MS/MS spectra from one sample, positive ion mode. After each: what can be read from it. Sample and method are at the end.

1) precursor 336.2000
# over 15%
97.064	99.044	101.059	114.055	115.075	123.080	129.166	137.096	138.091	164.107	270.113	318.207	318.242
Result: Ion formula probably C15H30NO7+. Another ion of the same compound would help confirm this. (p = 0.56). Elutes at 1.8 min.
Peak assignments: 97.064 = C6H9O+ | 99.044 = C5H7O2+ | 101.059 = C5H9O2+ | 114.055 = C5H8NO2+ | 115.075 = C6H11O2+ | 123.080 = C8H11O+ | 137.096 = C9H13O+ | 138.091 = C8H12NO+ | 164.107 = C10H14NO+

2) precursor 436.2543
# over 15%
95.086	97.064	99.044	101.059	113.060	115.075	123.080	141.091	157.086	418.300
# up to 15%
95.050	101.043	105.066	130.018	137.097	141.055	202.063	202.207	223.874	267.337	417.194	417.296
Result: Ion formula probably C20H38NO9+. The call may need more than this one scan. (p = 0.61). Elutes at 1.9 min.
Peak assignments: 95.050 = C6H7O+ | 95.086 = C7H11+ | 97.064 = C6H9O+ | 99.044 = C5H7O2+ | 101.059 = C5H9O2+ | 113.060 = C6H9O2+ | 115.075 = C6H11O2+ | 123.080 = C8H11O+ | 137.097 = C9H13O+ | 141.055 = C7H9O3+ | 141.091 = C8H13O2+ | 157.086 = C8H13O3+

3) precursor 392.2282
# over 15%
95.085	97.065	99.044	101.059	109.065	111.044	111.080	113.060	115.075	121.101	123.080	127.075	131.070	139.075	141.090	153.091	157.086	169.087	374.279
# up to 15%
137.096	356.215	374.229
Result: Ion formula probably C18H34NO8+. (p = 0.64). Elutes at 2.0 min.
Peak assignments: 95.085 = C7H11+ | 97.065 = C6H9O+ | 99.044 = C5H7O2+ | 101.059 = C5H9O2+ | 109.065 = C7H9O+ | 111.044 = C6H7O2+ | 111.080 = C7H11O+ | 113.060 = C6H9O2+ | 115.075 = C6H11O2+ | 121.101 = C9H13+ | 123.080 = C8H11O+ | 127.075 = C7H11O2+ | 131.070 = C6H11O3+ | 137.096 = C9H13O+ | 139.075 = C8H11O2+ | 141.090 = C8H13O2+ | 153.091 = C9H13O2+ | 157.086 = C8H13O3+ | 169.087 = C9H13O3+

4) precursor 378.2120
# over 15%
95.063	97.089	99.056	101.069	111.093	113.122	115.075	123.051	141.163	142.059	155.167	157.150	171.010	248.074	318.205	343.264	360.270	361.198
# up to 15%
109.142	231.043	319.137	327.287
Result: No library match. No confident formula. Losses from the precursor: C3H9N to 319.137. Low-mass fragments fit 141.163 C10H21+, 99.056 C4H7N2O+. Elutes at 1.9 min.

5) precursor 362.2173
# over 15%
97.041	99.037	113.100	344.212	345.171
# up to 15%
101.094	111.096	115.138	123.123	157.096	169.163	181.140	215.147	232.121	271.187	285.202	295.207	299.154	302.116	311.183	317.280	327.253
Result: Ion formula C17H32NO7+; adduct and structure open. This scan alone may not settle the call. Some main peaks are unassigned, so the spectrum may be mixed. Elutes at 1.9 min.

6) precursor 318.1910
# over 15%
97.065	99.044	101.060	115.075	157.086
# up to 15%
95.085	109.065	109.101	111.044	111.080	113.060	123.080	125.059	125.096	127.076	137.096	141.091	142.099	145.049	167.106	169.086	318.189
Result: Ion C15H28NO6+, likely [M+NH4]+ of C15H24O6; structure open. (p = 0.88). Elutes at 2.0 min.
Possible structures for C15H24O6 [M+NH4]+ (probability): CC=COC1C(C2COC(C)(C)O2)OC2OC(C)(C)OC21 0.11 | none of these 0.89
Peak assignments: 95.085 = C7H11+ | 97.065 = C6H9O+ | 99.044 = C5H7O2+ | 101.060 = C5H9O2+ | 109.065 = C7H9O+ | 111.044 = C6H7O2+ | 111.080 = C7H11O+ | 113.060 = C6H9O2+ | 115.075 = C6H11O2+ | 123.080 = C8H11O+ | 137.096 = C9H13O+ | 141.091 = C8H13O2+ | 145.049 = C6H9O4+ | 157.086 = C8H13O3+ | 169.086 = C9H13O3+ | 318.189 = precursor

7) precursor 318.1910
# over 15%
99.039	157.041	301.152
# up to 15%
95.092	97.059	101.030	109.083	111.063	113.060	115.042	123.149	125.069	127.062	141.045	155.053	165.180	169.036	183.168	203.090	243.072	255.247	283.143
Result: Ion formula C15H28NO6+; adduct and structure open. This scan alone may not settle the call. Elutes at 2.0 min.

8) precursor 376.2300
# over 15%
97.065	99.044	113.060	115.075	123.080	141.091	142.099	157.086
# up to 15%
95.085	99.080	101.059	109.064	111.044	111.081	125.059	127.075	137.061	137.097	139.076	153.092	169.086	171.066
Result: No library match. Candidate ion formulas, none certain: C16H35NNaO7+ 0.71; C18H34NO7+ 0.29. If right, neutral C16H35NO7, [M+Na]+. Under C16H35NNaO7+: peaks explained: 171.066 C8H11O4+, 169.086 C9H13O3+, 157.086 C8H13O3+, 141.091 C8H13O2+, 139.076 C8H11O2+, 137.097 C9H13O+, 127.075 C7H11O2+, 125.059 C7H9O2+, 123.080 C8H11O+, 115.075 C6H11O2+, 113.060 C6H9O2+, 111.081 C7H11O+, 111.044 C6H7O2+, 109.064 C7H9O+, 101.059 C5H9O2+, 99.044 C5H7O2+, 97.065 C6H9O+, 95.085 C7H11+. Elutes at 1.9 min.

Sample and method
Acquired on: LTQ Velos ETD
Study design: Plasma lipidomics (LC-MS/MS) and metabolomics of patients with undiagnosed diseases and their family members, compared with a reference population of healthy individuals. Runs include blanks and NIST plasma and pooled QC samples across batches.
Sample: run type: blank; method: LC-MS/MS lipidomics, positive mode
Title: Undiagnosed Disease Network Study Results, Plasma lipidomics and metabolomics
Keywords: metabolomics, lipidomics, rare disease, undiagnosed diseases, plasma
